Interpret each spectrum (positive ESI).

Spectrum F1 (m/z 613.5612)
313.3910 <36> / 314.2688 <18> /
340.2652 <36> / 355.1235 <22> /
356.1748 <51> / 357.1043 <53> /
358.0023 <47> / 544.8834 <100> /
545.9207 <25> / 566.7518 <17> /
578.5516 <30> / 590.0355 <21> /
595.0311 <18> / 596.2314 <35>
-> Tentative composition C37H74NO5+. The selected precursor is its M+1 isotope peak. Observed at 1912 s.

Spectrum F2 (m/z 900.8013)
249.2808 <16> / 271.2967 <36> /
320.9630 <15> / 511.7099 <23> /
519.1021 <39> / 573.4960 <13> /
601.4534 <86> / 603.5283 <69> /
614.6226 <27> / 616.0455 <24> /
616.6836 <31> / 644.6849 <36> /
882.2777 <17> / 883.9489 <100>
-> Ion formula C57H106NO6+; adduct and structure open. Some main peaks are unassigned, so the spectrum may be mixed. Observed at 1579 s.

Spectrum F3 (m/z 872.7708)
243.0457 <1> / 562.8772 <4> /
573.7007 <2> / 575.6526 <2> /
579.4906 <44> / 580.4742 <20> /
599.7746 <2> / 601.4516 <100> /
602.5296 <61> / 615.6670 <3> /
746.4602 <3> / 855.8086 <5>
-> Tentative composition C55H102NO6+. Observed at 1633 s.

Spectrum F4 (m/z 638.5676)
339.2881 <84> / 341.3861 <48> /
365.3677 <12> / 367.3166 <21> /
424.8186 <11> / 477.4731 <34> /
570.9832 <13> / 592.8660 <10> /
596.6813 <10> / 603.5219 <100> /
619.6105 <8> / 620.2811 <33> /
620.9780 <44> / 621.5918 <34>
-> Tentative composition C39H76NO5+. Observed at 1936 s.

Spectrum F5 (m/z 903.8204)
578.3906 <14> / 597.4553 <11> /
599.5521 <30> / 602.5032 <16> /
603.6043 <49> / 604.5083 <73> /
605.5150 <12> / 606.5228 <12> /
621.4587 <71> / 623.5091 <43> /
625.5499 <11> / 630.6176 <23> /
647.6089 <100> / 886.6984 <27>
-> Tentative composition C57H108NO6+. The selected precursor is its M+1 isotope peak. Observed at 1856 s.

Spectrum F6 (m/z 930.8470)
575.4050 <19> / 601.5621 <52> /
603.6011 <45> / 629.5768 <7> "C38H77O6+" /
630.5036 <8> / 631.6303 <100> /
633.6028 <39> / 647.5763 <7> /
648.5026 <6> / 650.6091 <4> "C41H80NO4+" /
657.5705 <27> / 829.6843 <2> /
895.7933 <13> / 913.6526 <81>
-> Tentative composition C59H112NO6+. Observed at 1791 s.

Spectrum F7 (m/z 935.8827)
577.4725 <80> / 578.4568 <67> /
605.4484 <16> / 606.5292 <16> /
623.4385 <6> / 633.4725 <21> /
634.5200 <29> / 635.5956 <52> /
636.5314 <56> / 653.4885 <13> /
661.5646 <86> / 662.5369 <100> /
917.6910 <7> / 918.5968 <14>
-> Tentative composition C59H116NO6+. The selected precursor is its M+1 isotope peak. Observed at 1720 s.

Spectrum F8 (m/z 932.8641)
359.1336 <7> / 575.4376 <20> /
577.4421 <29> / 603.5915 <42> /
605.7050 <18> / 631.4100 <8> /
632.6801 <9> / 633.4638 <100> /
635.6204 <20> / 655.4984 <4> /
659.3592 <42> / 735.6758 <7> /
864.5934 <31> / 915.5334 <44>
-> Tentative composition C59H114NO6+. Some main peaks are unassigned, so the spectrum may be mixed. Observed at 1858 s.

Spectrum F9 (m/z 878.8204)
577.4163 <16> / 578.4728 <55> /
579.4936 <100> "C36H67O5+" / 596.6364 <2> /
603.5403 <7> / 604.6798 <15> "C42H86N+" /
605.5399 <74> / 728.6753 <5> "C44H90NO6+ loss of C11H18" /
742.9614 <5> / 822.9501 <4> /
843.3165 <6> / 855.4099 <6> /
861.5956 <45>
-> Tentative composition C55H108NO6+. Observed at 2048 s.

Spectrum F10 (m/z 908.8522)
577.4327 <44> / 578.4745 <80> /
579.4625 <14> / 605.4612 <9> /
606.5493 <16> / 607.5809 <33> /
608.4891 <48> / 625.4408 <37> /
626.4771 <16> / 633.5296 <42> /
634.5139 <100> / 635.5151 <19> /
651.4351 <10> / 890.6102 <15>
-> Tentative composition C57H112NO6+. The selected precursor is its M+2 isotope peak. Observed at 1664 s.

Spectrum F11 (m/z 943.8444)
577.4897 <100> "C35H65N2O4+" / 588.4878 <8> /
603.5850 <99> "C39H75N2O2+" / 633.4893 <26> "C37H65N2O6+" /
660.5474 <11> / 661.6805 <23> "C45H89O2+" /
664.7720 <7> / 686.8021 <13> /
687.5956 <6> "C44H79O5+" / 723.4416 <13> /
897.5873 <82> / 915.4903 <14> /
925.6987 <14> / 926.4955 <26>
-> Tentative composition C59H111N2O6+. Another ion of the same compound would help confirm this. Observed at 1527 s.

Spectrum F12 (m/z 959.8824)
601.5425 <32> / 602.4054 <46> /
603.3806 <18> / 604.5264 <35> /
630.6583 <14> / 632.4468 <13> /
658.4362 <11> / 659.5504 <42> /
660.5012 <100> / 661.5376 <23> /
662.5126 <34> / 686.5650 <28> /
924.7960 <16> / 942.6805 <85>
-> Tentative composition C61H116NO6+. The selected precursor is its M+1 isotope peak. Observed at 1630 s.

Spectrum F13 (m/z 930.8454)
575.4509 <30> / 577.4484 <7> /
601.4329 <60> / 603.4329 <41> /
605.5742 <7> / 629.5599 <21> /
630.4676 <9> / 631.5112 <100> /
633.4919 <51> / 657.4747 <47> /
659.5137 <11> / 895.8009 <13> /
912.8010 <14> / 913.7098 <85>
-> Tentative composition C59H112NO6+. Some main peaks are unassigned, so the spectrum may be mixed. Observed at 1728 s.

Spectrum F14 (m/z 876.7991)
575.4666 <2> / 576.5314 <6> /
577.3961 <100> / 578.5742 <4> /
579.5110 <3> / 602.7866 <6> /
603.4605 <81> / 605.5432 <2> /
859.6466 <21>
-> Tentative composition C55H106NO6+. This scan alone may not settle the call. Some main peaks are unassigned, so the spectrum may be mixed. Observed at 2103 s.

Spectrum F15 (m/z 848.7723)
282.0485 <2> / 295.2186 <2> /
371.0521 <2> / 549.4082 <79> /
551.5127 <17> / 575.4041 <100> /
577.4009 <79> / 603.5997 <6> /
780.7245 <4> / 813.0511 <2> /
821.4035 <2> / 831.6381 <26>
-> Tentative composition C53H102NO6+. Some main peaks are unassigned, so the spectrum may be mixed. Observed at 2006 s.

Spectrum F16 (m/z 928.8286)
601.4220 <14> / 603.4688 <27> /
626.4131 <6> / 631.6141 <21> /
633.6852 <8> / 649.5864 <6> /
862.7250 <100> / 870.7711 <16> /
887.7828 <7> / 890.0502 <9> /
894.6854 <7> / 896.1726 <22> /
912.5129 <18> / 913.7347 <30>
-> Tentative composition C59H110NO6+. Some main peaks are unassigned, so the spectrum may be mixed. Observed at 1862 s.

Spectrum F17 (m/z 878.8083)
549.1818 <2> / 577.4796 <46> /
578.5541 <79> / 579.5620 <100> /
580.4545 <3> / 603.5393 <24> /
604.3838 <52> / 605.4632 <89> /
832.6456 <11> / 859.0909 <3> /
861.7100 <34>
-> Tentative composition C55H106NO6+. The selected precursor is its M+2 isotope peak. Observed at 2094 s.

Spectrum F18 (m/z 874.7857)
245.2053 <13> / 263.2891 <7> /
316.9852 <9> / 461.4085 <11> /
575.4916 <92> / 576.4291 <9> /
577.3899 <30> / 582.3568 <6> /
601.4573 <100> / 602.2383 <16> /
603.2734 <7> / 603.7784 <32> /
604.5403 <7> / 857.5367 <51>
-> Tentative composition C55H104NO6+. This scan alone may not settle the call. Some main peaks are unassigned, so the spectrum may be mixed. Observed at 1557 s.

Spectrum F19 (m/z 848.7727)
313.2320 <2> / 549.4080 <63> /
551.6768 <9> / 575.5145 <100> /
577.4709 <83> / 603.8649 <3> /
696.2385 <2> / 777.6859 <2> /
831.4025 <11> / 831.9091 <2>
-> Tentative composition C53H102NO6+. Observed at 2047 s.

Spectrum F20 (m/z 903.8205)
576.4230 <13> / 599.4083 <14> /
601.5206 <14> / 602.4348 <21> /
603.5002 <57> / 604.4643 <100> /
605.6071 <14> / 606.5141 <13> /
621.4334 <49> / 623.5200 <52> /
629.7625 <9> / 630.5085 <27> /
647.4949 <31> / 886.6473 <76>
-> Tentative composition C57H108NO6+. The selected precursor is its M+1 isotope peak. Observed at 1639 s.

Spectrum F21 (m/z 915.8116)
323.3665 <24> "C23H47+" / 575.3618 <29> /
590.4495 <32> / 601.5969 <93> "C41H77O2+" /
602.5028 <60> / 616.6806 <80> "C43H86N+" /
617.5339 <25> / 629.6642 <79> "C44H85O+" /
658.5754 <42> "C42H76NO4+" / 830.1798 <22> /
869.6031 <47> / 887.6281 <33> /
897.7941 <100> "C57H105N2O5+ loss of H2O" / 898.4613 <79>
-> Tentative composition C57H107N2O6+. Another ion of the same compound would help confirm this. Observed at 1707 s.

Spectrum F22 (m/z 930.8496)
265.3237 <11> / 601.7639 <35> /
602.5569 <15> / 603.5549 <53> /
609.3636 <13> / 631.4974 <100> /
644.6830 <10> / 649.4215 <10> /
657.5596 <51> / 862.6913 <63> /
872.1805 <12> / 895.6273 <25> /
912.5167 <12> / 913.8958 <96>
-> Tentative composition C59H112NO6+. Some main peaks are unassigned, so the spectrum may be mixed. Observed at 1857 s.

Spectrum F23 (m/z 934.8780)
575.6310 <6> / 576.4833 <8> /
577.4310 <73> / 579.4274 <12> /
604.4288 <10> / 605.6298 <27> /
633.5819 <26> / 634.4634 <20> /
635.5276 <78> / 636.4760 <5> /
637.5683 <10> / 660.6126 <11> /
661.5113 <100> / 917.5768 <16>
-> Tentative composition C59H116NO6+. Some main peaks are unassigned, so the spectrum may be mixed. Observed at 1667 s.

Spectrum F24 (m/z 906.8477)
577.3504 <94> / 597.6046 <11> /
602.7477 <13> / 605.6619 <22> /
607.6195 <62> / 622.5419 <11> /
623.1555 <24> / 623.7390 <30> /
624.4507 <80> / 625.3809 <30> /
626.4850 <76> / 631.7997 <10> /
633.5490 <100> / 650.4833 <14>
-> Tentative composition C57H112NO6+. Some main peaks are unassigned, so the spectrum may be mixed. Observed at 1635 s.

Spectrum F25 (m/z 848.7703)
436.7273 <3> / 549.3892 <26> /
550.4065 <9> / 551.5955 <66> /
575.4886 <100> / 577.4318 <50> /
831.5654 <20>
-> Tentative composition C53H102NO6+. This scan alone may not settle the call. Observed at 1833 s.

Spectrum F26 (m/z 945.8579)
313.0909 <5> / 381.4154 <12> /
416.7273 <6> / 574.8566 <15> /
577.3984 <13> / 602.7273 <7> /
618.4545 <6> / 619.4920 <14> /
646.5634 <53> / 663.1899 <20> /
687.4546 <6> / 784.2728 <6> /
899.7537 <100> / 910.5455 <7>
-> Tentative composition C59H113N2O6+. Another ion of the same compound would help confirm this. Some main peaks are unassigned, so the spectrum may be mixed. Observed at 1571 s.

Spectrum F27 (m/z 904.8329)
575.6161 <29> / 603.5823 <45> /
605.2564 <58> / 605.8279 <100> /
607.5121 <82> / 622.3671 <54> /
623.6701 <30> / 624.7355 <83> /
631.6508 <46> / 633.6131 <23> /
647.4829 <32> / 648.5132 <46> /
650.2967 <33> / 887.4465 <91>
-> Tentative composition C57H110NO6+. Observed at 1614 s.

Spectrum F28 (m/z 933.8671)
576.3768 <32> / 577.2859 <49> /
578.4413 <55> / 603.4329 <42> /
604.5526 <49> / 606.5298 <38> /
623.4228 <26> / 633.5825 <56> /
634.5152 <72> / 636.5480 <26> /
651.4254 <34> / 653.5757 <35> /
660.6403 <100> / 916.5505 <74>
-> Tentative composition C59H114NO6+. The selected precursor is its M+1 isotope peak. Observed at 1652 s.

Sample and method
Sample origin: Mus musculus
Mass spectrometer: LTQ-FT Thermo Scientific
Genotype: wild type
Method: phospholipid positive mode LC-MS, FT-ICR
Treatment: fed normal chow diet
Material: hepatocyte lipid droplets
Dataset: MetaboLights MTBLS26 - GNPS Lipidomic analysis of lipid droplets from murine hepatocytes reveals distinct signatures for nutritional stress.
